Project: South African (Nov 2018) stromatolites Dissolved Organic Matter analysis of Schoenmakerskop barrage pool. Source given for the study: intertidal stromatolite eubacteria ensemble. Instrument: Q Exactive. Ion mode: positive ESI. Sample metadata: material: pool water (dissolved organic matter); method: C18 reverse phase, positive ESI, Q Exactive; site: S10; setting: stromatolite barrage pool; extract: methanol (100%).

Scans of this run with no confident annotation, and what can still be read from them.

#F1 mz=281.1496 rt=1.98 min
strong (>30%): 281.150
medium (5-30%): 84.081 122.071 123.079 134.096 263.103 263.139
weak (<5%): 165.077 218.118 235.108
Likely formula C14H20N2O4 ([M+H]+, ion C14H21N2O4+).

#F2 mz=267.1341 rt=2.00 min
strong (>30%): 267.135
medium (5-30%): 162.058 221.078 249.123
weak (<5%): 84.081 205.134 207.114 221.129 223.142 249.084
Likely formula C13H18N2O4 ([M+H]+, ion C13H19N2O4+).
Peak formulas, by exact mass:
  m/z 84.081 C5H10N+
  m/z 205.134 C12H17N2O+
  m/z 221.129 C12H17N2O2+
  m/z 249.123 C13H17N2O3+
  m/z 267.135 C13H19N2O4+ (precursor)
Chance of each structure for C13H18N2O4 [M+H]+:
  COc1cc(OC)nc(C2CCCCC2C(=O)O)n1: 0.29
  something else: 0.71

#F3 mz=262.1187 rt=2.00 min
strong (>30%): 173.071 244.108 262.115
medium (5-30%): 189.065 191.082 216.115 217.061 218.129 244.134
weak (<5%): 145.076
Likely formula C13H15N3O3 ([M+H]+, ion C13H16N3O3+).
Peak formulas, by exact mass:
  m/z 145.076 C9H9N2+
  m/z 173.071 C10H9N2O+
  m/z 189.065 C10H9N2O2+
  m/z 191.082 C10H11N2O2+
  m/z 217.061 C11H9N2O3+
  m/z 218.129 C12H16N3O+
  m/z 244.108 C13H14N3O2+

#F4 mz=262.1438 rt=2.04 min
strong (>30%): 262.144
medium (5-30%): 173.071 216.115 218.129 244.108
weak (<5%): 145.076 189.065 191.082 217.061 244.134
Best ion formula, uncertain: C15H20NO3+.

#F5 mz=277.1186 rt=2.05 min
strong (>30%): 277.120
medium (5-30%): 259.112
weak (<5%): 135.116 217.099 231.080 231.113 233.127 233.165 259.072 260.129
Ion formula C14H17N2O4+; adduct and structure open. A better scan would help confirm this.

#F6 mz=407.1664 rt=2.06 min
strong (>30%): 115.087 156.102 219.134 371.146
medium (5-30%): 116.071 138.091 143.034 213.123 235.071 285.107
Likely formula C16H26N2O10 ([M+H]+, ion C16H27N2O10+).
Peak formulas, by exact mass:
  m/z 115.087 C5H11N2O+
  m/z 116.071 C5H10NO2+
  m/z 138.091 C8H12NO+
  m/z 143.034 C6H7O4+
  m/z 156.102 C8H14NO2+
  m/z 213.123 C10H17N2O3+
  m/z 219.134 C9H19N2O4+
  m/z 285.107 C12H17N2O6+

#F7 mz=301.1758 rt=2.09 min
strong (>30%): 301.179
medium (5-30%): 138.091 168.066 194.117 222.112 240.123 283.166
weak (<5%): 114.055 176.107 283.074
Small ions: 168.066 C8H10NO3+, 138.091 C8H12NO+, 114.055 C5H8NO2+.

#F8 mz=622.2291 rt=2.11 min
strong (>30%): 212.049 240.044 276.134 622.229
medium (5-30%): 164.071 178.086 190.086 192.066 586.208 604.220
Mass differences fit 2 H2O to 586.208.

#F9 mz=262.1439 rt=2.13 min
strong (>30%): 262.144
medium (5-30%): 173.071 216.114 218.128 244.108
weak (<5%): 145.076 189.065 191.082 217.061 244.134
Best ion formula, uncertain: C15H20NO3+. This ion alone may not settle the call.

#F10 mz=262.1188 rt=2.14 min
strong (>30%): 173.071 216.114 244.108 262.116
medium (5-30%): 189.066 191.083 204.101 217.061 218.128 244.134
Likely formula C13H15N3O3 ([M+H]+, ion C13H16N3O3+).
Peak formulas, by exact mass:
  m/z 173.071 C10H9N2O+
  m/z 189.066 C10H9N2O2+
  m/z 204.101 C12H14NO2+
  m/z 217.061 C11H9N2O3+
  m/z 218.128 C12H16N3O+
  m/z 244.108 C13H14N3O2+
  m/z 262.116 C13H16N3O3+ (precursor)

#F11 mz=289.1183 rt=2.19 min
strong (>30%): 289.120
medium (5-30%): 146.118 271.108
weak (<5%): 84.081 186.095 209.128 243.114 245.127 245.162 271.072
Likely formula C15H16N2O4 ([M+H]+, ion C15H17N2O4+).

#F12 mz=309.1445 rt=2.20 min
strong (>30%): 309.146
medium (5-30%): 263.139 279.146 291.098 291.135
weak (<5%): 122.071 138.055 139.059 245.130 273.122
Mass differences fit H2O to 291.135, CH2O2 to 263.139. Small ions: 138.055 C7H8NO2+, 122.071 C6H8N3+.

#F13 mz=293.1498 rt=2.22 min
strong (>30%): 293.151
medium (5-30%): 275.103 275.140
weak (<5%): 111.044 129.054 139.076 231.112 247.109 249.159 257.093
Best ion formula, uncertain: C15H21N2O4+.
Peak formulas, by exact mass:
  m/z 111.044 C6H7O2+
  m/z 129.054 C6H9O3+
  m/z 139.076 C8H11O2+
  m/z 231.112 C13H15N2O2+
  m/z 247.109 C13H15N2O3+
  m/z 249.159 C14H21N2O2+
  m/z 275.140 C15H19N2O3+
  m/z 293.151 C15H21N2O4+ (precursor)

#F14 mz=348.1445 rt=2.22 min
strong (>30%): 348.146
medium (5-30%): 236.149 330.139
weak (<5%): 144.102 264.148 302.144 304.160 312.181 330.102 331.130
Small ions: 144.102 C7H14NO2+.

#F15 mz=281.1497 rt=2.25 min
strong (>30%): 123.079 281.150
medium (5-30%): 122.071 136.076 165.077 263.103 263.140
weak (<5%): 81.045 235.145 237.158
Best ion formula, uncertain: C14H21N2O4+. A better scan would help confirm this.

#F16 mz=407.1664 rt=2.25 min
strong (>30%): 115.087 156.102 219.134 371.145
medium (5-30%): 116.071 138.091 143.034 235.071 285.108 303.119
Likely formula C16H26N2O10 ([M+H]+, ion C16H27N2O10+).
Peak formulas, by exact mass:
  m/z 115.087 C5H11N2O+
  m/z 116.071 C5H10NO2+
  m/z 138.091 C8H12NO+
  m/z 143.034 C6H7O4+
  m/z 156.102 C8H14NO2+
  m/z 219.134 C9H19N2O4+
  m/z 285.108 C12H17N2O6+
  m/z 303.119 C12H19N2O7+
  m/z 371.145 C16H23N2O8+

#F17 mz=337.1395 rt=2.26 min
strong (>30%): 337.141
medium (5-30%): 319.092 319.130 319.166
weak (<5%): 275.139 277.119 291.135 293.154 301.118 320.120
Likely formula C16H20N2O6 ([M+H]+, ion C16H21N2O6+).

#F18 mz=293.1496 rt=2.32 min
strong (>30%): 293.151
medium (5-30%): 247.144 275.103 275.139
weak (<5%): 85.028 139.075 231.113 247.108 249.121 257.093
Likely formula C15H20N2O4 ([M+H]+, ion C15H21N2O4+).
Peak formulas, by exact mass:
  m/z 85.028 C4H5O2+
  m/z 139.075 C8H11O2+
  m/z 231.113 C13H15N2O2+
  m/z 247.108 C13H15N2O3+
  m/z 247.144 C14H19N2O2+
  m/z 275.139 C15H19N2O3+
  m/z 293.151 C15H21N2O4+ (precursor)
Chance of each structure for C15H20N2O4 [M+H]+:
  COc1cc2c(cc1OC)C(=O)N1CC(C)CC1C(O)N2: 0.07
  COc1cc2c(cc1OC)N(C)C(O)C1CCCN1C2=O: 0.06
  something else: 0.87

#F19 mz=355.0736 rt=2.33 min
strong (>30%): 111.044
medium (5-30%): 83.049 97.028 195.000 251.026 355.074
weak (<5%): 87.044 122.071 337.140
Candidate ion formulas, none certain: C19H16O5P+ (60% of fragment height). Small ions: 111.044 C6H7O2+, 97.028 C5H5O2+, 83.049 C5H7O+.

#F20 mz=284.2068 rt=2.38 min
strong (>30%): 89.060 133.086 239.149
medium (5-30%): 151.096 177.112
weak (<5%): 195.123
Tentatively 3,6,9,12,15-Pentaoxaheptadecan-1-ol, CCOCCOCCOCCOCCOCCO (C12H26O6, [M+NH4]+).
Peak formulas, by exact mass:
  m/z 89.060 C4H9O2+
  m/z 133.086 C6H13O3+
  m/z 151.096 C6H15O4+
  m/z 195.123 C8H19O5+
  m/z 239.149 C10H23O6+
Chance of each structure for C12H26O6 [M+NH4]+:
  3,6,9,12,15-Pentaoxaheptadecan-1-ol, CCOCCOCCOCCOCCOCCO: 0.55
  something else: 0.45

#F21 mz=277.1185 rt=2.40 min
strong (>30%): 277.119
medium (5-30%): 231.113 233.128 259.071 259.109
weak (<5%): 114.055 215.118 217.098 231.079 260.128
Ion formula C14H17N2O4+; adduct and structure open. A better scan would help confirm this.

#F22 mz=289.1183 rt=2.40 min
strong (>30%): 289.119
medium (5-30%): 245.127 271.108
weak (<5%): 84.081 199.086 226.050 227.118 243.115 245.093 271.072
Likely formula C15H16N2O4 ([M+H]+, ion C15H17N2O4+).
Peak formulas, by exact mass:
  m/z 84.081 C5H10N+
  m/z 199.086 C12H11N2O+
  m/z 226.050 C13H8NO3+
  m/z 227.118 C14H15N2O+
  m/z 271.108 C15H15N2O3+
  m/z 289.119 C15H17N2O4+ (precursor)
Chance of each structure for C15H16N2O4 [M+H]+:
  Apaziquone, Cn1c(C=CCO)c(CO)c2c1C(=O)C=C(N1CC1)C2=O: 0.27
  CC1=NC(=Cc2[nH]c(C)c(C(=O)O)c2C)C(C)=C1C(=O)O: 0.04
  something else: 0.69

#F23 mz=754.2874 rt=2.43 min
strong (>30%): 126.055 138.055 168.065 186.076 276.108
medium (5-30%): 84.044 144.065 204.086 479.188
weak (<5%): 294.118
Tentatively CC(=O)NC1C(OC2C(CO)OC(O)C(NC(C)=O)C2OC(C)C(=O)O)OC(CO)C(OC2OC(CO)C(O)C(OC(C)C(=O)O)C2NC(C)=O)C1O or a related isomer (C30H49N3O20, [M+H-H2O]+).
Peak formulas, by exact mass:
  m/z 84.044 C4H6NO+
  m/z 126.055 C6H8NO2+
  m/z 138.055 C7H8NO2+
  m/z 144.065 C6H10NO3+
  m/z 168.065 C8H10NO3+
  m/z 186.076 C8H12NO4+
  m/z 204.086 C8H14NO5+
  m/z 276.108 C11H18NO7+
  m/z 294.118 C11H20NO8+
  m/z 479.188 C19H31N2O12+
Chance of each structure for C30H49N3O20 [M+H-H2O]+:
  CC(=O)NC1C(OC2C(CO)OC(O)C(NC(C)=O)C2OC(C)C(=O)O)OC(CO)C(OC2OC(CO)C(O)C(OC(C)C(=O)O)C2NC(C)=O)C1O: 0.23
  something else: 0.77

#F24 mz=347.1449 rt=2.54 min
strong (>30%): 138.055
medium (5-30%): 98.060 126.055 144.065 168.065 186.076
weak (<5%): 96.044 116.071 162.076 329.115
Tentatively (NAM)-A, CC(=O)NC1C(O)OC(CO)C(O)C1OC(C)C(=O)NC(C)C(=O)O (C14H24N2O9, [M+H-H2O]+).
Peak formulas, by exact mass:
  m/z 96.044 C5H6NO+
  m/z 98.060 C5H8NO+
  m/z 126.055 C6H8NO2+
  m/z 138.055 C7H8NO2+
  m/z 144.065 C6H10NO3+
  m/z 162.076 C6H12NO4+
  m/z 168.065 C8H10NO3+
  m/z 186.076 C8H12NO4+
Chance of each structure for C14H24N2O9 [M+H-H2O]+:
  (NAM)-A, CC(=O)NC1C(O)OC(CO)C(O)C1OC(C)C(=O)NC(C)C(=O)O: 0.51
  something else: 0.49

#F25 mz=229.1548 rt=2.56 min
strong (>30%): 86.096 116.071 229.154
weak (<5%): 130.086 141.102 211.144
Tentatively H-Ile-Pro-OH, CCC(C)C(N)C(=O)N1CCCC1C(=O)O or a related isomer (C11H20N2O3, [M+H]+).
Peak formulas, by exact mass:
  m/z 86.096 C5H12N+
  m/z 116.071 C5H10NO2+
  m/z 211.144 C11H19N2O2+
  m/z 229.154 C11H21N2O3+ (precursor)
Chance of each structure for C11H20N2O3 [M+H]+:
  H-Ile-Pro-OH, CCC(C)C(N)C(=O)N1CCCC1C(=O)O: 0.18
  Leucylproline, CC(C)CC(N)C(=O)N1CCCC1C(=O)O: 0.14
  something else: 0.68

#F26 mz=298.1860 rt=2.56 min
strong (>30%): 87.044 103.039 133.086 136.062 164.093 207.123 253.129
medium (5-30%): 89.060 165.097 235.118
Likely formula C12H24O7 ([M+NH4]+, ion C12H28NO7+). A better scan would help confirm this.
Peak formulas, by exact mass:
  m/z 87.044 C4H7O2+
  m/z 89.060 C4H9O2+
  m/z 103.039 C4H7O3+
  m/z 133.086 C6H13O3+
  m/z 207.123 C9H19O5+
  m/z 235.118 C10H19O6+
  m/z 253.129 C10H21O7+
Chance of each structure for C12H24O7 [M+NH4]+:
  CCOC(=O)COCCOCCOCCOCCO: 0.21
  something else: 0.79

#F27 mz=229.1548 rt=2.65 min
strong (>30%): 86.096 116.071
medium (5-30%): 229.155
Tentatively H-Ile-Pro-OH, CCC(C)C(N)C(=O)N1CCCC1C(=O)O or a related isomer (C11H20N2O3, [M+H]+).
Peak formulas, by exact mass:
  m/z 86.096 C5H12N+
  m/z 116.071 C5H10NO2+
  m/z 229.155 C11H21N2O3+ (precursor)
Chance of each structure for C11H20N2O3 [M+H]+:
  H-Ile-Pro-OH, CCC(C)C(N)C(=O)N1CCCC1C(=O)O: 0.18
  Leucylproline, CC(C)CC(N)C(=O)N1CCCC1C(=O)O: 0.14
  something else: 0.68

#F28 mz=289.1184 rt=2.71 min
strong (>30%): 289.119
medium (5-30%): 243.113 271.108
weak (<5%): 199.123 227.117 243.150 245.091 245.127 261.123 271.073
Likely formula C15H16N2O4 ([M+H]+, ion C15H17N2O4+).
Peak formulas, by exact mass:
  m/z 199.123 C13H15N2+
  m/z 227.117 C14H15N2O+
  m/z 243.113 C14H15N2O2+
  m/z 261.123 C14H17N2O3+
  m/z 271.108 C15H15N2O3+
  m/z 289.119 C15H17N2O4+ (precursor)
Chance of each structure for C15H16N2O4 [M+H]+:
  Apaziquone, Cn1c(C=CCO)c(CO)c2c1C(=O)C=C(N1CC1)C2=O: 0.27
  CC1=NC(=Cc2[nH]c(C)c(C(=O)O)c2C)C(C)=C1C(=O)O: 0.04
  something else: 0.69

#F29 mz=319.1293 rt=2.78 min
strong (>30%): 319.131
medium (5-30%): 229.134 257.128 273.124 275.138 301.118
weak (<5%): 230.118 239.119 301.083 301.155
Candidate ion formulas, none certain: C16H19N2O5+ (64% of fragment height). If right, neutral C16H18N2O5, [M+H]+. Assuming C16H19N2O5+: assigned ions: 301.118 C16H17N2O4+, 275.138 C15H19N2O3+, 273.124 C15H17N2O3+, 257.128 C15H17N2O2+, 239.119 C15H15N2O+, 230.118 C14H16NO2+, 229.134 C14H17N2O+. Mass differences fit H2O to 301.118, CO2 to 275.138, CH2O2 to 273.124.

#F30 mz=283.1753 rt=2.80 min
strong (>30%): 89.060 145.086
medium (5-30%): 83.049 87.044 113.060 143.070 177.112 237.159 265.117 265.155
Candidate ion formulas, none certain: C12H27O7+ (58% of fragment height). If right, neutral C12H26O7, [M+H]+. Assuming C12H27O7+: peaks explained: 177.112 C8H17O4+, 145.086 C7H13O3+, 143.070 C7H11O3+, 113.060 C6H9O2+, 89.060 C4H9O2+, 87.044 C4H7O2+, 83.049 C5H7O+.
